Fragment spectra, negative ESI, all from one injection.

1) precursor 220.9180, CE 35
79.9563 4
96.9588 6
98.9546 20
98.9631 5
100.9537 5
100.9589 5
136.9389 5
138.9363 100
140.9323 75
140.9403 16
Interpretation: Tentative composition C4H4Cl3O4-. The spectrum may be mixed. It comes off at 15.0 min.

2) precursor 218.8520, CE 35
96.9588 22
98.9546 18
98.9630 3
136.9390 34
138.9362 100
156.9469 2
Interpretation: Likely inorganic or metal-containing ion. It comes off at 15.1 min.

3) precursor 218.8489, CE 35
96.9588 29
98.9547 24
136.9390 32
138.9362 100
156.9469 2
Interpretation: Likely inorganic or metal-containing ion. It comes off at 14.8 min.

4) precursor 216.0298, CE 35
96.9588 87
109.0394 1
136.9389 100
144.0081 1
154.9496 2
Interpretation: Likely inorganic or metal-containing ion. It comes off at 14.8 min.

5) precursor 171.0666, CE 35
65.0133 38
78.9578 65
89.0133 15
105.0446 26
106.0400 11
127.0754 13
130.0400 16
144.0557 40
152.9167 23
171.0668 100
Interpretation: Tentative composition C9H7N4-. The call may need more than this one scan. It comes off at 15.1 min.

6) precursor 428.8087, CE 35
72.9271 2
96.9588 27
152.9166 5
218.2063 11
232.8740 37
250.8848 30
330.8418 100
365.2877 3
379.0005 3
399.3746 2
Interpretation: Likely inorganic or metal-containing ion. It comes off at 14.8 min.

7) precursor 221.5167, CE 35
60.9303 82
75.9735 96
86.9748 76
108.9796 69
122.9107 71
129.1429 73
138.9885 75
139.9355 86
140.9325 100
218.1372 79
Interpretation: Likely inorganic or metal-containing ion. It comes off at 14.9 min.

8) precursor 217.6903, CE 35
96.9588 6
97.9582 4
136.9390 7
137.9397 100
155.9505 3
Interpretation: Likely inorganic or metal-containing ion. It comes off at 15.1 min.

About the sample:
Instrument: Q Exactive
Study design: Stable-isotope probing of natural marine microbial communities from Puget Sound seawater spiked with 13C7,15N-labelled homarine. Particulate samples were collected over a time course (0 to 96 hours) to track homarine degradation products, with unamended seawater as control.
Latitude and longitude as deposited: 48.15 N, 123.01 W
Method: HILIC negative mode DDA
Dose: 90 nM
Treatment: 13C7,15N-labelled homarine
Material: marine particulate matter on filter
Setting: Puget Sound seawater, 8 m depth, summer
Time: 48 hours
Study: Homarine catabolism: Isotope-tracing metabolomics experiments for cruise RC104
